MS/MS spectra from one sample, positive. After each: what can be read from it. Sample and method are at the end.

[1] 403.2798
226.215 100.0% = C14H28NO+
270.240 27.3% = C16H32NO2+
227.219 13.5%
403.275 10.4%
271.248 3.5%
192.133 2.9%
383.230 2.9%
143.008 2.2%
240.042 1.9%
196.130 1.8%
133.084 1.7%
135.115 1.7%
118.088 1.7%
271.202 1.6%
-> Tentative composition C20H39N2O6+. Class: Carboxylic acids and derivatives. tR 273 s.
Structure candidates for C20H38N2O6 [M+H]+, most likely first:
0.28 CCCCCCCCCCCC(=O)N(CCO)CCN(CC(=O)O)CC(=O)O
0.10 CCCCCCCCCCCC(=O)NCCN(CCOCC(=O)O)CC(=O)O
0.62 something else

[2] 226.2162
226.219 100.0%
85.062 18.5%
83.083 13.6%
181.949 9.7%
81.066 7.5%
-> Tentative composition C14H28NO+. This ion alone may not settle the call. tR 275 s.

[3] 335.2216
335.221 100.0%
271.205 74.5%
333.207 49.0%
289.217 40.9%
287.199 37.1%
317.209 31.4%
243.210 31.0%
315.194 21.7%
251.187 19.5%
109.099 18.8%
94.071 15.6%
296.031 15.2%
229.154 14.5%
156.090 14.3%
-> The ion is C20H31O4+. tR 275 s.

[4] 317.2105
317.211 100.0% = C20H29O3+ precursor
271.205 23.9% = C19H27O+ (loss of CH2O2)
215.144 15.9% = C15H19O+
253.194 15.7% = C19H25+ (loss of CH2O2 + H2O)
243.211 14.2% = C18H27+ (loss of C2H2O3)
315.193 7.7%
272.211 6.8%
261.150 6.3% = C16H21O3+ (loss of C4H8)
109.099 5.5%
299.201 5.2% = C20H27O2+ (loss of H2O)
159.117 4.8% = C12H15+
233.112 4.6%
243.135 4.6% = C16H19O2+ (loss of C4H10O)
255.204 4.4%
-> C20H29O3+; most likely C20H28O3 as [M+H]+. No structure assigned. Class: Prenol lipids. tR 276 s.
Structure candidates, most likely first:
0.14 7-oxo-13-epi-pimara-8,15-dien-18-oic acid, C=CC1(C)CCC2=C(C1)C(=O)CC1C(C)(C(=O)O)CCCC21C as [M+H]+
0.04 CC(C)C1(O)C=C2C(=O)CC3C(C)(C(=O)O)CCCC3(C)C2CC1 as [M+H-H2O]+
0.82 something else

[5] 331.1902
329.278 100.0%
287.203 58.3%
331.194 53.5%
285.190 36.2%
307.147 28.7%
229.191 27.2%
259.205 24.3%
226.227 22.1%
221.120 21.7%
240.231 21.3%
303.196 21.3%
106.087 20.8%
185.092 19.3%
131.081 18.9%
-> Tentative composition C20H27O4+. Much of the strong signal is not assigned to this ion. tR 276 s.

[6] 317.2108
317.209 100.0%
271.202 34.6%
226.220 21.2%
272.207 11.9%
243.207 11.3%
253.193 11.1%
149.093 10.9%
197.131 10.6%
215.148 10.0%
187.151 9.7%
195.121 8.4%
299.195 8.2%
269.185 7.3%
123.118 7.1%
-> C20H29O3+; most likely C20H28O3 as [M+H]+. No structure assigned. tR 277 s.

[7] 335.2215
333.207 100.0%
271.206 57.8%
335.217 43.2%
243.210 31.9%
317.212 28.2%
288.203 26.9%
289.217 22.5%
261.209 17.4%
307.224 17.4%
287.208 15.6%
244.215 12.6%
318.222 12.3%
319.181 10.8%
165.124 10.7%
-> The ion is C20H31O4+. tR 277 s.

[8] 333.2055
333.207 100.0% = C20H29O4+ precursor
287.199 22.9% = C19H27O2+ (loss of CH2O2)
289.215 18.8% = C19H29O2+ (loss of CO2)
269.190 18.6% = C19H25O+ (loss of CH2O2 + H2O)
259.206 15.1% = C18H27O+ (loss of C2H2O3)
173.133 12.7% = C13H17+
317.212 11.5%
241.196 9.8% = C18H25+ (loss of C2H4O4)
243.206 9.8%
171.113 9.4%
315.196 8.6% = C20H27O3+ (loss of H2O)
303.203 8.1%
227.140 7.7% = C16H19O+
179.103 7.6%
-> C20H29O4+; most likely C20H28O4 as [M+H]+. No structure assigned. tR 279 s.

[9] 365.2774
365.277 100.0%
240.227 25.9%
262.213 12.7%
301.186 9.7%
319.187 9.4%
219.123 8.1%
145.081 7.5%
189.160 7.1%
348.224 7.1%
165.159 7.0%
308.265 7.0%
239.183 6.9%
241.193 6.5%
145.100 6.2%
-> Tentative composition C19H38N2NaO3+. tR 279 s.

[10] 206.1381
206.139 100.0% = C9H20NO4+ precursor
170.119 24.5% = C9H16NO2+ (loss of 2 H2O)
188.127 11.1% = C9H18NO3+ (loss of H2O)
95.050 5.6% = C6H7O+
113.057 3.9%
164.939 3.9%
103.061 3.2%
-> C9H20NO4+; most likely C9H19NO4 as [M+H]+. No structure assigned. This scan alone may not settle the call. tR 279 s.
Structure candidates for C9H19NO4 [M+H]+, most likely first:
0.27 Dexpanthenol, CC(C)(CO)C(O)C(=O)NCCCO
0.73 something else

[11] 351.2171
333.206 100.0% = C20H29O4+ (loss of H2O)
287.199 93.6% = C19H27O2+ (loss of CH2O2 + H2O)
167.106 38.5% = C10H15O2+
243.210 27.1% = C18H27+
334.204 19.3%
305.209 19.0% = C19H29O3+ (loss of CH2O2)
288.205 17.9%
289.218 17.9% = C19H29O2+ (loss of CH2O3)
349.209 15.7%
317.204 15.5%
351.217 14.5% = C20H31O5+ precursor
241.204 14.0%
259.207 13.4% = C18H27O+ (loss of C2H4O4)
141.164 9.9% = C10H21+
-> C20H31O5+; most likely C20H30O5 as [M+H]+. No structure assigned. tR 280 s.

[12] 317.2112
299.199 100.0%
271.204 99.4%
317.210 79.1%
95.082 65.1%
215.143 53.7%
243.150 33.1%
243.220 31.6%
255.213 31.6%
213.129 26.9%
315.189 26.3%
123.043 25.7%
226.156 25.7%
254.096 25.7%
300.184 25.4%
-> C20H29O3+; most likely C20H28O3 as [M+H]+. No structure assigned. tR 280 s.

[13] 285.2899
285.289 100.0% = C17H37N2O+ precursor
240.230 74.3% = C15H30NO+ (loss of C2H7N)
241.231 7.2%
239.159 6.8%
169.081 6.0%
127.141 5.7%
226.093 5.6%
175.114 4.1%
230.120 3.9%
175.148 3.6%
270.249 3.4%
225.903 3.3%
183.175 3.2% = C12H23O+
264.075 3.1%
-> C17H37N2O+; most likely C17H36N2O as [M+H]+. No structure assigned. This scan alone may not settle the call. tR 282 s.
Structure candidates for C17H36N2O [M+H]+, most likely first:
0.11 N-[3-(Dimethylamino)propyl]dodecanamide, CCCCCCCCCCCC(=O)NCCCN(C)C
0.03 N-[2-(dimethylamino)ethyl]tridecanamide, CCCCCCCCCCCCC(=O)NCCN(C)C
0.86 something else

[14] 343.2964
240.233 100.0% = C15H30NO+
226.216 28.0% = C14H28NO+
241.234 15.5%
343.295 8.2% = C19H39N2O3+ precursor
341.180 4.8%
301.184 4.6%
129.109 4.5%
327.172 4.4%
309.203 4.1%
183.176 3.4%
251.097 3.1%
301.142 3.1%
150.951 2.9%
202.174 2.9%
-> The ion is C19H39N2O3+. Class: Carboxylic acids and derivatives. This scan alone may not settle the call. tR 282 s.

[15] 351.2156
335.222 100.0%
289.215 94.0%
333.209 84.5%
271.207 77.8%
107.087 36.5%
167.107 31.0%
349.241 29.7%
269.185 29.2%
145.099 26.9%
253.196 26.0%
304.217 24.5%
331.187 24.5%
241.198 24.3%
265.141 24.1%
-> The ion is C20H31O5+. tR 282 s.

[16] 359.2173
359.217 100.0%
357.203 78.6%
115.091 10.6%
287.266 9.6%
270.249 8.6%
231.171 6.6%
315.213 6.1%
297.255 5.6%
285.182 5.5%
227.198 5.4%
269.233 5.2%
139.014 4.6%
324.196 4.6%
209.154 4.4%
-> Tentative composition C20H32NaO4+. This scan alone may not settle the call. tR 282 s.

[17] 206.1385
206.137 100.0% = C9H20NO4+ precursor
188.127 16.8% = C9H18NO3+ (loss of H2O)
170.127 5.4%
102.055 5.3% = C4H8NO2+
76.075 4.9% = C3H10NO+
158.122 4.7%
189.133 4.0%
-> [M+H]+ of C9H19NO4; probably Dexpanthenol, CC(C)(CO)C(O)C(=O)NCCCO or a near isomer. Class: Fatty Acyls. tR 283 s.
Structure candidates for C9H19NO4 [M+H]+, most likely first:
0.37 Dexpanthenol, CC(C)(CO)C(O)C(=O)NCCCO
0.03 2,2-dihydroxy-N-(3-hydroxypropyl)-3,3-dimethylbutanamide, CC(C)(C)C(O)(O)C(=O)NCCCO
0.03 CC(O)CNC(=O)C(O)C(C)(C)CO (in silico)
0.57 something else

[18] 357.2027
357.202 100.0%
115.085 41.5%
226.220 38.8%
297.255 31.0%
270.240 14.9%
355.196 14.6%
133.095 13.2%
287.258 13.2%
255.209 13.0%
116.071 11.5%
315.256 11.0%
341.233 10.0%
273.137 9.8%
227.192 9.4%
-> The ion is C20H30NaO4+. This ion alone may not settle the call. Much of the strong signal is not assigned to this ion. tR 283 s.

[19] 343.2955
240.231 100.0% = C15H30NO+
226.214 53.8% = C14H28NO+
241.238 21.0%
256.115 12.6%
183.068 11.5%
307.177 10.7%
313.067 10.4%
184.180 9.6%
249.218 9.5%
238.213 9.4%
270.237 9.0%
308.933 8.5%
341.170 8.2%
235.204 8.0%
-> Tentative composition C19H39N2O3+. tR 283 s.

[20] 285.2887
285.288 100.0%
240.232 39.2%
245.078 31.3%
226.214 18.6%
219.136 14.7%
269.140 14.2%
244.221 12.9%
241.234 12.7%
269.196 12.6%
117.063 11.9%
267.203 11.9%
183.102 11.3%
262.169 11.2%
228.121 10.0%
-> Tentative composition C17H37N2O+. This scan alone may not settle the call. tR 283 s.

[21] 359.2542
226.214 100.0% = C14H28NO+
115.086 98.3% = C5H11N2O+
297.255 89.8% = C17H33N2O2+ (loss of CH2O3)
315.264 48.7% = C17H35N2O3+ (loss of CO2)
133.097 32.2% = C5H13N2O2+
287.266 31.7% = C16H35N2O2+ (loss of C2O3)
270.245 26.0% = C16H32NO2+ (loss of C2H3NO3)
298.257 22.4%
341.212 18.7%
141.066 18.1% = C6H9N2O2+
341.239 13.4%
288.262 12.9%
357.205 12.5%
205.105 12.3% = C9H17O5+
-> C18H35N2O5+; most likely C18H34N2O5 as [M+H]+. No structure assigned. Class: Carboxylic acids and derivatives. tR 284 s.

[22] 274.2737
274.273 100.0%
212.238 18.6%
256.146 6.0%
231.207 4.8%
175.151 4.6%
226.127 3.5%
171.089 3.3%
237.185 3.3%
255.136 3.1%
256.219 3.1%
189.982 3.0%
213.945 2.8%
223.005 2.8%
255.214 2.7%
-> The ion is C16H36NO2+. tR 286 s.

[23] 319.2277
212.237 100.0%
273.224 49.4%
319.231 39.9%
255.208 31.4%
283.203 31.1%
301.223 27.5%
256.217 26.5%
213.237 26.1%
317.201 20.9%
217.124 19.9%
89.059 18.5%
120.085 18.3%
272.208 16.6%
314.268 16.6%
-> C20H31O3+; most likely C20H30O3 as [M+H]+. No structure assigned. tR 286 s.

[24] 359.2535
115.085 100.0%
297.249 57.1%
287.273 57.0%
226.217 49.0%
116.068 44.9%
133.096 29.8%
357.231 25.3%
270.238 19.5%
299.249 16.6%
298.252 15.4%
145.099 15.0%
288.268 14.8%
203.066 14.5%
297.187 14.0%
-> The ion is C18H35N2O5+. This scan alone may not settle the call. tR 287 s.

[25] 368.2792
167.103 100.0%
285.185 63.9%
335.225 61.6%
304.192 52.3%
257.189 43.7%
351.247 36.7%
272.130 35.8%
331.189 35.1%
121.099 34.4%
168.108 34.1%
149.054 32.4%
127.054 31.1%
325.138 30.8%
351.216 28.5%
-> Tentative composition C21H38NO4+. Much of the strong signal is not assigned to this ion. tR 289 s.

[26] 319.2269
317.210 100.0%
273.219 69.0% = C19H29O+ (loss of CH2O2)
271.205 45.0% = C19H27O+ (loss of CH4O2)
319.224 33.2% = C20H31O3+ precursor
215.144 25.2% = C15H19O+
255.209 19.6% = C19H27+ (loss of CH2O2 + H2O)
173.129 14.9%
272.211 14.5%
191.145 12.4% = C13H19O+
216.144 11.2%
199.146 10.9% = C15H19+
301.216 9.8% = C20H29O2+ (loss of H2O)
253.195 9.3% = C19H25+ (loss of CH6O3)
211.147 9.1%
-> The ion is C20H31O3+. tR 290 s.

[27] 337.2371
335.222 100.0%
271.202 96.2% = C19H27O+ (loss of CH6O3)
273.223 52.2% = C19H29O+ (loss of CH2O2 + H2O)
291.232 36.4% = C19H31O2+ (loss of CH2O2)
272.207 29.0%
337.232 26.7%
169.099 22.1% = C13H13+
319.223 21.0% = C20H31O3+ (loss of H2O)
202.165 20.8%
255.208 20.6% = C19H27+ (loss of CH6O4)
113.095 19.9% = C7H13O+
307.223 19.4% = C19H31O3+ (loss of CH2O)
245.231 18.9%
317.216 18.6%
-> The ion is C20H33O4+. tR 292 s.

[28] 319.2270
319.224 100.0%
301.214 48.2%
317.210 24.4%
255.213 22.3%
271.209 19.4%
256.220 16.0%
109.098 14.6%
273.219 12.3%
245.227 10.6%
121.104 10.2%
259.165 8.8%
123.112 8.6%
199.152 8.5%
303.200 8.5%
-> C20H31O3+; most likely C20H30O3 as [M+H]+. No structure assigned. tR 293 s.

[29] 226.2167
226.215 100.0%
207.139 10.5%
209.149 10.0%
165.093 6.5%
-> Tentative composition C14H28NO+. This scan alone may not settle the call. tR 293 s.

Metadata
Source: Homo sapiens
Instrument: maXis
Preparation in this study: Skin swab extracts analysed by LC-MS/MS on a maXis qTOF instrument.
Run details: material: skin swab extract
Dataset: skin swabs
Accession: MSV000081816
